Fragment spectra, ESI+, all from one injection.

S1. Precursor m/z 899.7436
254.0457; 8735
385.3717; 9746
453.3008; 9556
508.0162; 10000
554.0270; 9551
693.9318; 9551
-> Best ion formula, uncertain: C55H104KO6+. Another ion of the same compound would help confirm this. Much of the strong signal is not assigned to this ion.

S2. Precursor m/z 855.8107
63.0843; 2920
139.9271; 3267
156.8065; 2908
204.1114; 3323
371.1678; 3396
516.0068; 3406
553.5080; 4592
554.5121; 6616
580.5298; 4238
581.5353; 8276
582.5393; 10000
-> Best ion formula, uncertain: C52H107N2O6+. Another ion of the same compound would help confirm this. Much of the strong signal is not assigned to this ion.

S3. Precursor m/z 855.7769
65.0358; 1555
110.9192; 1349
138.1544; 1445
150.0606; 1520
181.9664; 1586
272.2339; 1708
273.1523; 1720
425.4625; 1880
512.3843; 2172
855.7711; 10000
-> Best ion formula, uncertain: C54H104NaO5+. Another ion of the same compound would help confirm this.

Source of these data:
Organism: Homo sapiens
MS platform: Thermo Q Exactive Orbitrap
Material: prostate cancer cells
Strain: CWR22res
Extract: butanol-methanol 1:1
Genotype: empty vector control
Sample metadata: chromatography: Reversed phase; Acquity CSH C18 (100 x 2.1mm, 1.7um); condition: CWR22res_EV
Title: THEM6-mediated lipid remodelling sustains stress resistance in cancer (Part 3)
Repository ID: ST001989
